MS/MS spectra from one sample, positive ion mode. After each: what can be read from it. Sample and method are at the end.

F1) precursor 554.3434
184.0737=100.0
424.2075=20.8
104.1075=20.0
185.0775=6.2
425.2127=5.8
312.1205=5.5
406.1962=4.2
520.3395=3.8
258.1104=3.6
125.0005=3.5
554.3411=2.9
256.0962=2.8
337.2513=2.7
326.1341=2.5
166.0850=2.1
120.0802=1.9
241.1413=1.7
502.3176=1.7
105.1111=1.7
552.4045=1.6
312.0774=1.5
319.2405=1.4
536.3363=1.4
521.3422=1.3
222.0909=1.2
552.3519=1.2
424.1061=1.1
C26H53NO9P+; most likely C26H52NO9P as [M+H]+. No structure assigned. Likely class: Glycerophospholipids. This scan alone may not settle the call. (p = 0.91). tR 316 s.
Assigned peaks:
  m/z 554.3411 precursor
  m/z 424.2075 C18H35NO8P+
  m/z 312.1205 C11H23NO7P+
  m/z 184.0737 C5H15NO4P+
  m/z 104.1075 C5H14NO+
Chance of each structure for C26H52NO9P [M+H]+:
  CC(=O)OC(COCCCCCCCCCCCCCCCC(=O)O)COP(=O)([O-])OCC[N+](C)(C)C: 0.08
  something else: 0.92

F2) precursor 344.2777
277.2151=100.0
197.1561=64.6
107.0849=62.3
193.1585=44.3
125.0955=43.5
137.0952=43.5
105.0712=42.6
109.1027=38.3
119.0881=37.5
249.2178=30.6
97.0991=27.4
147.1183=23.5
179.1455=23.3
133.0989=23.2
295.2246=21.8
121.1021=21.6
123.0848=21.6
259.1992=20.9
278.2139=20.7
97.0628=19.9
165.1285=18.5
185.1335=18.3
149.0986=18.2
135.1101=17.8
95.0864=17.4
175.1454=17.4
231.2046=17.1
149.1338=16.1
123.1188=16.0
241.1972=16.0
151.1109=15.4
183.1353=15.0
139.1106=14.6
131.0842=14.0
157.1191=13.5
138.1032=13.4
Ion formula probably C19H38NO4+. tR 419 s.

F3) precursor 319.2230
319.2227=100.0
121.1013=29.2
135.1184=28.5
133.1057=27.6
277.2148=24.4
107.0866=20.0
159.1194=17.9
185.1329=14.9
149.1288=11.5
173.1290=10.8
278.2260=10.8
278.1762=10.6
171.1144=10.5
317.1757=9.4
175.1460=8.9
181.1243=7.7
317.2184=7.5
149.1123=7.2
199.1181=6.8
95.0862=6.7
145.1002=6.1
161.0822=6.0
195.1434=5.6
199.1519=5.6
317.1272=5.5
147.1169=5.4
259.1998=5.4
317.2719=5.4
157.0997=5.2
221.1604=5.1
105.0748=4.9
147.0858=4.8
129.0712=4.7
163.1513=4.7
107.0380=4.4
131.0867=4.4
Precursor loses C2H2O to 277.2148. Fragments with one fitting formula: 147.1169 C11H15+, 131.0867 C10H11+, 121.1013 C9H13+, 107.0866 C8H11+, 95.0862 C7H11+. No confident formula. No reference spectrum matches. tR 420 s.

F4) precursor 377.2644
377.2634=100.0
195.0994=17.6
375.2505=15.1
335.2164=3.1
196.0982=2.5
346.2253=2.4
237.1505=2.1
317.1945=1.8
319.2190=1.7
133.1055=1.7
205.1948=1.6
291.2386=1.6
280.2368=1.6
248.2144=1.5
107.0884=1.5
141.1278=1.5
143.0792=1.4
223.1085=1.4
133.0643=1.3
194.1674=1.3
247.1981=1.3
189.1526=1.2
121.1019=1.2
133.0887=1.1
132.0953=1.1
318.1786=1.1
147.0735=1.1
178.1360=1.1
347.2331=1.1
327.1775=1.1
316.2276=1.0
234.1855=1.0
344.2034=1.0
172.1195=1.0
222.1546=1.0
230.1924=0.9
Precursor loses CH5N to 346.2253. Fragments with one fitting formula: 121.1019 C9H13+. No confident formula. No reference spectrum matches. tR 399 s.

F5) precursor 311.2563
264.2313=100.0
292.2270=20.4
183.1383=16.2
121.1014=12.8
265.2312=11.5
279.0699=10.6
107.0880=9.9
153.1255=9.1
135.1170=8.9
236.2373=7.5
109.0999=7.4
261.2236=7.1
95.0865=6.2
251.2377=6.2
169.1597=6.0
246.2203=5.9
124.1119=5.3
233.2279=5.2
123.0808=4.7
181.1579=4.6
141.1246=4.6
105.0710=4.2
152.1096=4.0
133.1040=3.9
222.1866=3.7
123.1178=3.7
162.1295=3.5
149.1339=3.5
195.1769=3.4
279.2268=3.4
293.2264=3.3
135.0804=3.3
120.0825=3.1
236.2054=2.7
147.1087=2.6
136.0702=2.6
Ion formula probably C19H35O3+. Much of the strong signal is not assigned to this ion. tR 391 s.

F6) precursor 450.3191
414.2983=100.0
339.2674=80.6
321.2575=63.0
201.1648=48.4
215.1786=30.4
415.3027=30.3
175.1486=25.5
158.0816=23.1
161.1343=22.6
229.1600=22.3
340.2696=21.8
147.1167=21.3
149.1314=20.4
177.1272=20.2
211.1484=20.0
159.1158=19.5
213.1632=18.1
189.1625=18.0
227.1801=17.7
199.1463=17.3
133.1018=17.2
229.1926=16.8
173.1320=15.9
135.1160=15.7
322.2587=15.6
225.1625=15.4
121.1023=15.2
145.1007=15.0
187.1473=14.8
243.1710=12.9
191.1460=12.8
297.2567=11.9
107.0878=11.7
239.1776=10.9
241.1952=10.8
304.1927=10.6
Likely Glycoursodeoxycholic acid, CC(CCC(=O)NCC(=O)O)C1CCC2C3C(O)CC4CC(O)CCC4(C)C3CCC12C (C26H43NO5, [M+H]+). Likely class: Steroids and steroid derivatives. (p = 0.82). tR 369 s.
Assigned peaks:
  m/z 414.2983 C26H40NO3+ (loss of 2 H2O)
  m/z 339.2674 C24H35O+
  m/z 321.2575 C24H33+
  m/z 304.1927 C18H26NO3+
  m/z 297.2567 C22H33+
  m/z 241.1952 C18H25+
  m/z 239.1776 C18H23+
  m/z 229.1600 C16H21O+
  m/z 227.1801 C17H23+
  m/z 225.1625 C17H21+
  m/z 215.1786 C16H23+
  m/z 213.1632 C16H21+
  m/z 211.1484 C16H19+
  m/z 201.1648 C15H21+
  m/z 199.1463 C15H19+
  m/z 189.1625 C14H21+
  m/z 187.1473 C14H19+
  m/z 177.1272 C12H17O+
  m/z 175.1486 C13H19+
  m/z 173.1320 C13H17+
  m/z 159.1158 C12H15+
  m/z 158.0816 C7H12NO3+ from *C(C)CCC(=O)NCC(=O)O
  m/z 149.1314 C11H17+
  m/z 147.1167 C11H15+
  m/z 145.1007 C11H13+
  m/z 135.1160 C10H15+
  m/z 133.1018 C10H13+
  m/z 121.1023 C9H13+
Chance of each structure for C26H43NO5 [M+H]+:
  Glycoursodeoxycholic acid, CC(CCC(=O)NCC(=O)O)C1CCC2C3C(O)CC4CC(O)CCC4(C)C3CCC12C: 0.82
  glycodeoxycholic acid, CC(CCC(=O)NCC(=O)O)C1CCC2C3CCC4CC(O)CCC4(C)C3CC(O)C12C: 0.03
  something else: 0.15

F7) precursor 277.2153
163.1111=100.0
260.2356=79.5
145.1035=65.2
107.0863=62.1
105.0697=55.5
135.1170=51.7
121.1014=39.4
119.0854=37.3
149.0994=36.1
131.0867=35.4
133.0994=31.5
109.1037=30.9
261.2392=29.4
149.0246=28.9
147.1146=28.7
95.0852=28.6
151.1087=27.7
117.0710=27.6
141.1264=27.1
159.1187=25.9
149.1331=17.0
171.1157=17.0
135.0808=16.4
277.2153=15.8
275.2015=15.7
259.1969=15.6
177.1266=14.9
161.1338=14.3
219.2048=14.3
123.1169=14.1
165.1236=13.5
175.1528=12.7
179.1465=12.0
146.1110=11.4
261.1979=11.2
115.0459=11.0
Fragments with one fitting formula: 149.1331 C11H17+, 135.1170 C10H15+, 123.1169 C9H15+, 121.1014 C9H13+, 119.0854 C9H11+, 117.0710 C9H9+, 107.0863 C8H11+, 105.0697 C8H9+. No confident formula. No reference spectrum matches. tR 317 s.

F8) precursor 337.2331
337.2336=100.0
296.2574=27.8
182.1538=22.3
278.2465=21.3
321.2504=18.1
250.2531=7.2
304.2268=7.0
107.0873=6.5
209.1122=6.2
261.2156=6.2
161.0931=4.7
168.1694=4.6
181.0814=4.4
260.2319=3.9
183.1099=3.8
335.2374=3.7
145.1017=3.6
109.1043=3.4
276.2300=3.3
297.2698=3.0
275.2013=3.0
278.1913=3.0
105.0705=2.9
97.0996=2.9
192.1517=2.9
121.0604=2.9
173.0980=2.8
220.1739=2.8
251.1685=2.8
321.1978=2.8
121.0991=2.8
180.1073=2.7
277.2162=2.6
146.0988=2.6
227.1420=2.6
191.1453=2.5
Fragments with one fitting formula: 145.1017 C11H13+, 105.0705 C8H9+. No confident formula. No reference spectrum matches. tR 346 s.

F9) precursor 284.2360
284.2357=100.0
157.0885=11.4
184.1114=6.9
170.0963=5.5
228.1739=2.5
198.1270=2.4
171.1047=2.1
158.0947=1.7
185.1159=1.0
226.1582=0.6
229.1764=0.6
C20H30N+; most likely C20H29N as [M+H]+. No structure assigned. Likely class: Quinolines and derivatives. (p = 0.87). tR 332 s.
Assigned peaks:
  m/z 284.2357 precursor
  m/z 228.1739 C16H22N+ (loss of C4H8)
  m/z 226.1582 C16H20N+ (loss of C4H10)
  m/z 198.1270 C14H16N+ (loss of C6H14)
  m/z 184.1114 C13H14N+
  m/z 170.0963 C12H12N+

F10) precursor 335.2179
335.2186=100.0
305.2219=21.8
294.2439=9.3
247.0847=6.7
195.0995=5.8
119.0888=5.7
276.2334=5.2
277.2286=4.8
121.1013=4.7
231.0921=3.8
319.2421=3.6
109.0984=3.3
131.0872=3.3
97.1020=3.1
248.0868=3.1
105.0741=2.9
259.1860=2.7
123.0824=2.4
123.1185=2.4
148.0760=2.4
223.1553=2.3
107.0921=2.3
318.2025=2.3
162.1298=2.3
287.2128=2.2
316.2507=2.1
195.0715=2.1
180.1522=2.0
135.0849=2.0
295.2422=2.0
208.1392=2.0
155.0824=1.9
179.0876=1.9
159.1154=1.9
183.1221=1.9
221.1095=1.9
Ion formula probably C20H31O4+. This scan alone may not settle the call. tR 326 s.

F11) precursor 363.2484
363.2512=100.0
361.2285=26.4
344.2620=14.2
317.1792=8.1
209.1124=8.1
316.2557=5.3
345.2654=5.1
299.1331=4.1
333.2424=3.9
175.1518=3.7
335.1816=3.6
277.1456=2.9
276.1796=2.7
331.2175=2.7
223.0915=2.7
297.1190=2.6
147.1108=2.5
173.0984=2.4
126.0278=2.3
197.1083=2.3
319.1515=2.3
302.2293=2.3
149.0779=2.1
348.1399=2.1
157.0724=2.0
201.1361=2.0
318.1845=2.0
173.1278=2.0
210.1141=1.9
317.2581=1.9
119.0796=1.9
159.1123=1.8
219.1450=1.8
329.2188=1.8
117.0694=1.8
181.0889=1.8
Ion formula probably C20H36NaO4+. This scan alone may not settle the call. tR 415 s.

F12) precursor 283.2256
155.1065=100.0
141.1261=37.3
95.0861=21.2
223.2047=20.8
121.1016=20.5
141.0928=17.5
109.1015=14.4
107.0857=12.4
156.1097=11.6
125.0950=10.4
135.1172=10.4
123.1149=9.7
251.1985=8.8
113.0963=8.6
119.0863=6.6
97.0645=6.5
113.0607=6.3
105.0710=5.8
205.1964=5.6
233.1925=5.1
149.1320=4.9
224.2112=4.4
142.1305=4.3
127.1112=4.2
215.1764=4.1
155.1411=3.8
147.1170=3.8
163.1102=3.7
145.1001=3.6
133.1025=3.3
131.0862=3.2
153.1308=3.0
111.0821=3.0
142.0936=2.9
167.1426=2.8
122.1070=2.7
Ion formula probably C17H31O3+. (p = 0.76). tR 400 s.
Assigned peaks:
  m/z 251.1985 C16H27O2+ (loss of CH4O)
  m/z 223.2047 C15H27O+ (loss of C2H4O2)
  m/z 205.1964 C15H25+ (loss of C2H6O3)
  m/z 155.1065 C9H15O2+
  m/z 149.1320 C11H17+
  m/z 141.1261 C9H17O+
  m/z 135.1172 C10H15+
  m/z 127.1112 C8H15O+
  m/z 125.0950 C8H13O+
  m/z 121.1016 C9H13+
  m/z 119.0863 C9H11+
  m/z 113.0963 C7H13O+
  m/z 113.0607 C6H9O2+
  m/z 109.1015 C8H13+
  m/z 107.0857 C8H11+
  m/z 105.0710 C8H9+
  m/z 97.0645 C6H9O+
  m/z 95.0861 C7H11+

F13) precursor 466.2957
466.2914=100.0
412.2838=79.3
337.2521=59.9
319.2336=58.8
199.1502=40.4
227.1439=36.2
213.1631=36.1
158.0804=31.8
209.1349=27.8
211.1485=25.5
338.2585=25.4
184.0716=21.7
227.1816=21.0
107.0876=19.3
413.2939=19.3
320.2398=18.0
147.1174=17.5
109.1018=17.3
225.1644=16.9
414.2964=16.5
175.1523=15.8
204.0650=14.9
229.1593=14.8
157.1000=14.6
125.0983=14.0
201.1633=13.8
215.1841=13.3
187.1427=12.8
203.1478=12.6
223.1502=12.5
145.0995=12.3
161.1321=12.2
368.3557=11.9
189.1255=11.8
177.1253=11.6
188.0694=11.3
Candidate ion formulas, none certain: C26H44NO4S+ 0.59. Under C26H44NO4S+: peaks explained: 412.2838 C26H38NO3+, 337.2521 C24H33O+, 229.1593 C16H21O+, 227.1816 C14H27S+, 227.1439 C16H19O+, 225.1644 C17H21+, 223.1502 C14H23S+, 215.1841 C13H27S+, 213.1631 C16H21+, 211.1485 C16H19+, 209.1349 C13H21S+, 204.0650 C11H10NO3+, 203.1478 C11H23OS+, 201.1633 C15H21+, 199.1502 C12H23S+, 188.0694 C11H10NO2+, 175.1523 C10H23S+, 161.1321 C12H17+, 158.0804 C7H12NO3+, 157.1000 C12H13+, 147.1174 C11H15+, 109.1018 C8H13+. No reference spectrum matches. tR 398 s.

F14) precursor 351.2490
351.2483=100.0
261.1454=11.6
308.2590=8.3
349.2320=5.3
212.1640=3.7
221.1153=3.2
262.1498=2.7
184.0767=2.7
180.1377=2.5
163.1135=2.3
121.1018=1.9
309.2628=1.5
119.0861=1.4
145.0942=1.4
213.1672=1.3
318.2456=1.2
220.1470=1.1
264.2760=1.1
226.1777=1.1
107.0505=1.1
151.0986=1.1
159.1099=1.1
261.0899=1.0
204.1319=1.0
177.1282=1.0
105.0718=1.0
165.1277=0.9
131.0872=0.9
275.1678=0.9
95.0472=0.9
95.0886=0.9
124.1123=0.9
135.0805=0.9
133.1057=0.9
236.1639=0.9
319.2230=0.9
Fragments with one fitting formula: 124.1123 C8H14N+, 121.1018 C9H13+, 119.0861 C9H11+. No confident formula. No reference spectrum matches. tR 413 s.

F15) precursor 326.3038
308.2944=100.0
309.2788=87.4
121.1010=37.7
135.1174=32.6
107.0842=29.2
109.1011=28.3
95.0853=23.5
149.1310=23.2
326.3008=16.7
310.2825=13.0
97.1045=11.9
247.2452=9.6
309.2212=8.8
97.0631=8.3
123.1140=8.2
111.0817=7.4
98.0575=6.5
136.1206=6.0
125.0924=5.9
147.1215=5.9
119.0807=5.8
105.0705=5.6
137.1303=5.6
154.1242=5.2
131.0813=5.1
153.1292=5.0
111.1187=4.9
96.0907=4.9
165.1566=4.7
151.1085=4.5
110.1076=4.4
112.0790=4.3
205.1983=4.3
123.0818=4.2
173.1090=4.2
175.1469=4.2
Likely the lipid NAE 18:1 (C20H39NO2, [M+H]+). (p = 0.90). tR 415 s.
Assigned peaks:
  m/z 309.2788 C20H37O2+ (loss of NH3)
  m/z 308.2944 C20H38NO+ (loss of H2O)
  m/z 175.1469 C13H19+
  m/z 135.1174 C10H15+
  m/z 123.0818 C8H11O+
  m/z 121.1010 C9H13+
  m/z 111.0817 C7H11O+
  m/z 109.1011 C8H13+
  m/z 107.0842 C8H11+
  m/z 105.0705 C8H9+
  m/z 95.0853 C7H11+

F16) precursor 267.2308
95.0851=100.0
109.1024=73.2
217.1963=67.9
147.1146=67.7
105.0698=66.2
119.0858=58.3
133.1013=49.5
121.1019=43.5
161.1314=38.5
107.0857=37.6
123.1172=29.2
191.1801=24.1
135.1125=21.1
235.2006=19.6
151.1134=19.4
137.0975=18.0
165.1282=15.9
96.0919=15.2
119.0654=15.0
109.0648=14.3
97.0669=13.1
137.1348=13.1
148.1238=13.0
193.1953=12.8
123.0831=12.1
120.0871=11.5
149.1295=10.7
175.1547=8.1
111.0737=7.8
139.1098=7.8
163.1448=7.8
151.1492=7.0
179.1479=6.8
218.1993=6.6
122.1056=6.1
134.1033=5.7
Ion formula probably C17H31O2+. (p = 0.64). tR 391 s.
Assigned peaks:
  m/z 217.1963 C16H25+ (loss of CH6O2)
  m/z 193.1953 C14H25+ (loss of C3H6O2)
  m/z 191.1801 C14H23+ (loss of C3H8O2)
  m/z 165.1282 C11H17O+
  m/z 151.1492 C11H19+
  m/z 137.0975 C9H13O+
  m/z 133.1013 C10H13+
  m/z 123.1172 C9H15+
  m/z 121.1019 C9H13+
  m/z 119.0858 C9H11+
  m/z 109.1024 C8H13+
  m/z 109.0648 C7H9O+
  m/z 107.0857 C8H11+
  m/z 105.0698 C8H9+
  m/z 95.0851 C7H11+

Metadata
Source given for the study: animalia
Mass spectrometer: maXis
Preparation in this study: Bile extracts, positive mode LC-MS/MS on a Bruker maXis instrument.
Method: positive mode LC-MS/MS, maXis
Material: bile
Data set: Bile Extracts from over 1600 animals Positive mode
